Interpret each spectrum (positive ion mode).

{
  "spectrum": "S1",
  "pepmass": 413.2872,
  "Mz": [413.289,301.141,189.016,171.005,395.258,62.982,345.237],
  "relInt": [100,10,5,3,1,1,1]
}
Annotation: Ion formula C21H42NaO6+; adduct and structure open. Another ion of the same compound would help confirm this. tR 20.3 min.

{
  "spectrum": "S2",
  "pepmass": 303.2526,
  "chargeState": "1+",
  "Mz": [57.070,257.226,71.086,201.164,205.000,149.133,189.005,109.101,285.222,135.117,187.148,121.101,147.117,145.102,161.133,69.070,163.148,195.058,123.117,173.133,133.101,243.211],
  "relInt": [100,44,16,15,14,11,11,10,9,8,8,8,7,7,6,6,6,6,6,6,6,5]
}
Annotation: Ion C17H35O4+, likely [M+H]+ of C17H34O4; structure open. (p = 0.76). tR 20.3 min.
Fragment ions: 201.164: C15H21+; 187.148: C14H19+; 163.148: C12H19+; 161.133: C12H17+; 149.133: C11H17+; 147.117: C11H15+; 145.102: C11H13+; 135.117: C10H15+; 133.101: C10H13+; 123.117: C9H15+; 121.101: C9H13+; 109.101: C8H13+; 71.086: C5H11+; 69.070: C5H9+; 57.070: C4H9+

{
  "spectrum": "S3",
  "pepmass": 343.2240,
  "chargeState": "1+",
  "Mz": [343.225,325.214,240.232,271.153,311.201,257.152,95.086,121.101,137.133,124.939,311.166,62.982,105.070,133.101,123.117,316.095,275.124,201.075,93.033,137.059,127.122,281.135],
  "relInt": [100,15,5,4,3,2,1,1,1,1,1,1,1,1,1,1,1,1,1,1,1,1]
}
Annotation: Ion C20H32NaO3+, likely [M+Na]+ of C20H32O3; structure open. (p = 0.78). tR 20.3 min.
Fragment ions: 343.225: precursor; 325.214: C20H30NaO2+ (loss of H2O); 257.152: C15H22NaO2+ (loss of C5H10O); 137.133: C10H17+; 137.059: C8H9O2+; 133.101: C10H13+; 123.117: C9H15+; 121.101: C9H13+; 105.070: C8H9+; 95.086: C7H11+; 93.033: C6H5O+
Ranked candidates for C20H32O3 [M+Na]+: 0.36 C=CC(C)(O)CCC1C(=C)CCC2C(C)(C(=O)O)CCCC12C; 0.64 other

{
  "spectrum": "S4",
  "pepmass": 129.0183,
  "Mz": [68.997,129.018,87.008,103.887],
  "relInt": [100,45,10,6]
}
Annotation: Ion C5H5O4+, likely [M+H]+ of C5H4O4; structure open. (p = 0.77). tR 19.7 min.
Fragment ions: 129.018: precursor; 87.008: C3H3O3+ (loss of C2H2O); 68.997: C3HO2+ (loss of C2H4O2)

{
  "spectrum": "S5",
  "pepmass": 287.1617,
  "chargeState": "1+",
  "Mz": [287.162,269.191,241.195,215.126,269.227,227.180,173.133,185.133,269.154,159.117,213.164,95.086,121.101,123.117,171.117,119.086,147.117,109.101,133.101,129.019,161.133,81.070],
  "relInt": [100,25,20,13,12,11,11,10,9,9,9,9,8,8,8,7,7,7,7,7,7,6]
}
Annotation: By mass alone: 173.133 C13H17+, 161.133 C12H17+, 159.117 C12H15+, 147.117 C11H15+, 133.101 C10H13+, 123.117 C9H15+, 121.101 C9H13+, 119.086 C9H11+, 109.101 C8H13+, 95.086 C7H11+, 81.070 C6H9+. No confident formula. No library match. tR 19.8 min.

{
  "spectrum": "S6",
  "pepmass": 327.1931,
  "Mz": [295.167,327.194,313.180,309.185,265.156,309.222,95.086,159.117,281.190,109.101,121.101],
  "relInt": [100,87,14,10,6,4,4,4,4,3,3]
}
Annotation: Ion formula probably C19H28NaO3+. Another ion of the same compound would help confirm this. (p = 0.76). tR 19.4 min.
Fragment ions: 327.194: precursor; 295.167: C18H24NaO2+ (loss of CH4O); 265.156: C17H22NaO+ (loss of C2H6O2)

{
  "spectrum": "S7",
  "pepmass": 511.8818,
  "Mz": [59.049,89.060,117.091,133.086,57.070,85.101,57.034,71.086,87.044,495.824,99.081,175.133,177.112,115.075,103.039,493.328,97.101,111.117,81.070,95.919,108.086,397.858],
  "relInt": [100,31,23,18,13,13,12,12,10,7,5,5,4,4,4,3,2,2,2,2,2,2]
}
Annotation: By mass alone: 133.086 C6H13O3+, 117.091 C6H13O2+, 99.081 C6H11O+, 89.060 C4H9O2+, 87.044 C4H7O2+, 85.101 C6H13+, 71.086 C5H11+, 59.049 C3H7O+, 57.070 C4H9+, 57.034 C3H5O+. No confident formula. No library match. tR 20.1 min.

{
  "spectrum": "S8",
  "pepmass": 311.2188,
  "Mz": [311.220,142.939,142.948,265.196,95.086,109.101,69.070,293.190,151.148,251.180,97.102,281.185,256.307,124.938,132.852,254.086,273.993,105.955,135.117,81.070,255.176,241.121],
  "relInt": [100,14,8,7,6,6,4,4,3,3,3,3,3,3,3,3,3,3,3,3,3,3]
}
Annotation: By mass alone: 109.101 C8H13+, 97.102 C7H13+, 95.086 C7H11+, 81.070 C6H9+, 69.070 C5H9+. No confident formula. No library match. tR 20.3 min.

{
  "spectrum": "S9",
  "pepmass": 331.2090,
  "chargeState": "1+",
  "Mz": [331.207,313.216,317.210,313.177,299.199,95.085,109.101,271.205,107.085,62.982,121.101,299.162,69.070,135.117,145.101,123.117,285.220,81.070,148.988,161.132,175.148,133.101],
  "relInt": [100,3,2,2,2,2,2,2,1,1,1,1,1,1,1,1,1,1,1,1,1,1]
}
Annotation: By mass alone: 161.132 C12H17+, 145.101 C11H13+, 135.117 C10H15+, 133.101 C10H13+, 123.117 C9H15+, 121.101 C9H13+, 109.101 C8H13+, 107.085 C8H11+, 95.085 C7H11+, 81.070 C6H9+, 69.070 C5H9+. No confident formula. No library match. tR 19.5 min.

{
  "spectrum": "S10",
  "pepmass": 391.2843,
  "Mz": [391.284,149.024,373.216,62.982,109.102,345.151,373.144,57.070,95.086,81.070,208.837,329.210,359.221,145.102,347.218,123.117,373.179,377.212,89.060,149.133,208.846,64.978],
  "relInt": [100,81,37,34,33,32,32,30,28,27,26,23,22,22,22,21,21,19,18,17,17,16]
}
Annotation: Ion formula C24H39O4+; adduct and structure open. tR 19.9 min.

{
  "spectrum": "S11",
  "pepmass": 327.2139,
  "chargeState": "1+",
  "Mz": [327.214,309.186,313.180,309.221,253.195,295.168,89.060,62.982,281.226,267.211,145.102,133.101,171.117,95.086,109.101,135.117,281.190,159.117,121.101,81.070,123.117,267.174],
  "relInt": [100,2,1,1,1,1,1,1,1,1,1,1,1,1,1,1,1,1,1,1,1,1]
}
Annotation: Ion formula probably C16H32NaO5+. Another ion of the same compound would help confirm this. tR 19.7 min.

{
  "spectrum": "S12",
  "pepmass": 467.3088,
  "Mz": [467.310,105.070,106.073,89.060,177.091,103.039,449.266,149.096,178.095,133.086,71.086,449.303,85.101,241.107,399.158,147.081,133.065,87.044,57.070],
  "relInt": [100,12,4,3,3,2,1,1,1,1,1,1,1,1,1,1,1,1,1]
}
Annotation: By mass alone: 149.096 C10H13O+, 133.086 C6H13O3+, 105.070 C8H9+, 103.039 C4H7O3+, 89.060 C4H9O2+, 85.101 C6H13+, 71.086 C5H11+. No confident formula. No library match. tR 19.8 min.

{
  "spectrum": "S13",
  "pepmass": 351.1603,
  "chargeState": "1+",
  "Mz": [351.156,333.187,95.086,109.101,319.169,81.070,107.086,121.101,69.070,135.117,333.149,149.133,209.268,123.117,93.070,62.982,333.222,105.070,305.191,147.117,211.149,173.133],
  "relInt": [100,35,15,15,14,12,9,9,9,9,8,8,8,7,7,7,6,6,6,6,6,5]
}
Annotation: By mass alone: 173.133 C13H17+, 149.133 C11H17+, 147.117 C11H15+, 135.117 C10H15+, 123.117 C9H15+, 121.101 C9H13+, 109.101 C8H13+, 107.086 C8H11+, 105.070 C8H9+, 95.086 C7H11+, 93.070 C7H9+, 81.070 C6H9+, 69.070 C5H9+. No confident formula. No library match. tR 19.3 min.

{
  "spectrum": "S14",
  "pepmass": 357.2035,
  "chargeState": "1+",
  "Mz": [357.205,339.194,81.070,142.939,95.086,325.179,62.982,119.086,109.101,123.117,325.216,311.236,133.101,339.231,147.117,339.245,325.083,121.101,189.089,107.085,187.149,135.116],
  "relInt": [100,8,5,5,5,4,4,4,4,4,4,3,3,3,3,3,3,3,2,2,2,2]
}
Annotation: Ion C20H30NaO4+, likely [M+Na]+ of C20H30O4; structure open. (p = 0.82). tR 19.6 min.
Fragment ions: 357.205: precursor; 339.194: C20H28NaO3+ (loss of H2O); 325.179: C19H26NaO3+ (loss of CH4O); 189.089: C10H14NaO2+; 187.149: C14H19+; 147.117: C11H15+; 135.116: C10H15+; 133.101: C10H13+; 123.117: C9H15+; 121.101: C9H13+; 119.086: C9H11+; 109.101: C8H13+; 107.085: C8H11+; 95.086: C7H11+; 81.070: C6H9+

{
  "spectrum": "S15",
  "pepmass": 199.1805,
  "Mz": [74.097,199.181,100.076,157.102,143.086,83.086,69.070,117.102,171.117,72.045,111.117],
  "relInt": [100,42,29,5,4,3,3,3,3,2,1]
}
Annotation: [M+H]+ of C11H22N2O; a weak lead is 3-cyclohexyl-1,1-diethylurea, CCN(CC)C(=O)NC1CCCCC1 or something close to it. Class: Organic carbonic acids and derivatives. (p = 0.50). tR 19.8 min.
Fragment ions: 199.181: precursor; 100.076: C5H10NO+ (loss of C6H13N); 74.097: C4H12N+
Ranked candidates for C11H22N2O [M+H]+: 0.28 3-cyclohexyl-1,1-diethylurea, CCN(CC)C(=O)NC1CCCCC1; 0.72 other

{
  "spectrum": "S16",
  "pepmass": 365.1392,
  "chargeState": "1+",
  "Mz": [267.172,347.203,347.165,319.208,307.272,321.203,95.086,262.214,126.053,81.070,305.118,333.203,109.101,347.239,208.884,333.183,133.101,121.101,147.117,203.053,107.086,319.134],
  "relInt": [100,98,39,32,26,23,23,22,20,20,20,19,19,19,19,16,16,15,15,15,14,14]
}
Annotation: Precursor loses CH2O2 to 319.134, C2H4O2 to 305.118. By mass alone: 147.117 C11H15+, 133.101 C10H13+, 121.101 C9H13+, 109.101 C8H13+, 107.086 C8H11+, 95.086 C7H11+, 81.070 C6H9+. No confident formula. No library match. tR 19.2 min.

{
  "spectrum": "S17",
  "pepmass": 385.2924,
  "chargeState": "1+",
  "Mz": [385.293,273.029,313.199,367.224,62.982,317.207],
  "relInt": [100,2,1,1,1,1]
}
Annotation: Ion formula C20H42NaO5+; adduct and structure open. Another ion of the same compound would help confirm this. tR 20.2 min.

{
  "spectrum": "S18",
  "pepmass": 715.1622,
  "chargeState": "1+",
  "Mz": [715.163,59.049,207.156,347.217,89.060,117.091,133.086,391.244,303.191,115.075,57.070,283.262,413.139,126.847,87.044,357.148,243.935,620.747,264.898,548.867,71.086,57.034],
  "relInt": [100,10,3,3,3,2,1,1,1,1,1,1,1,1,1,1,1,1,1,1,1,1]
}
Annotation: By mass alone: 133.086 C6H13O3+, 89.060 C4H9O2+, 87.044 C4H7O2+, 71.086 C5H11+, 59.049 C3H7O+, 57.070 C4H9+, 57.034 C3H5O+. No confident formula. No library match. tR 20.3 min.

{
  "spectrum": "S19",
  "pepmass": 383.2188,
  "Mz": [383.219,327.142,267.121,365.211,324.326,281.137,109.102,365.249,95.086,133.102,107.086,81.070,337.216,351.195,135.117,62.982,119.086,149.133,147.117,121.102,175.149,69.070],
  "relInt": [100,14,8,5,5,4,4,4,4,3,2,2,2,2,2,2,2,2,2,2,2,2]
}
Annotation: Ion formula probably C22H32NaO4+. tR 19.3 min.

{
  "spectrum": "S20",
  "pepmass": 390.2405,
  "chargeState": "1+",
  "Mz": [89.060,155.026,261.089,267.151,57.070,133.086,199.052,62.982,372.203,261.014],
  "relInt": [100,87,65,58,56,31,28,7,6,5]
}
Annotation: Ion formula probably C20H37ClNO4+. (p = 0.58). tR 20.0 min.
Fragment ions: 261.089: C12H18ClO4+; 199.052: C10H12ClO2+; 155.026: C8H8ClO+; 57.070: C4H9+
Ranked candidates for C20H33ClO4 [M+NH4]+: 0.15 CC(C)(C)CC(C)(C)c1ccc(OCCOCCOCCO)c(Cl)c1 (in silico); 0.85 other

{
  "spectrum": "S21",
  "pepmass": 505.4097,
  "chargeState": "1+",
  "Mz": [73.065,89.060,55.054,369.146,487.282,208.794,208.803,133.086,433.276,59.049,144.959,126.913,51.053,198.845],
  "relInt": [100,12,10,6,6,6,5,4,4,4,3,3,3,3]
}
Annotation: Candidate ion formulas, none certain: C28H57O7+ (53% of fragment height). Top candidate: [M+H]+ of C28H56O7. Under C28H57O7+: main product ions: 73.065 C4H9O+, 55.054 C4H7+. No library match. tR 20.3 min.

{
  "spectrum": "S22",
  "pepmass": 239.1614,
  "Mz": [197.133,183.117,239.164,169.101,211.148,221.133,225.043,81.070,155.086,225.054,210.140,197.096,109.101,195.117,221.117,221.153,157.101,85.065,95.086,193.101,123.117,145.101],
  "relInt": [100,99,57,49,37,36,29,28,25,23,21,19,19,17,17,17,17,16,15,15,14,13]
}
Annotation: By mass alone: 85.065 C5H9O+. No confident formula. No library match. tR 19.4 min.

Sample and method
Mass spectrometer: Q Exactive HF
Setting: river, Luxembourg monitoring
Extract: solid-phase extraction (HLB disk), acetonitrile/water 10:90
Material: river surface water
Method: LC-HRMS Q Exactive HF, positive mode
Title: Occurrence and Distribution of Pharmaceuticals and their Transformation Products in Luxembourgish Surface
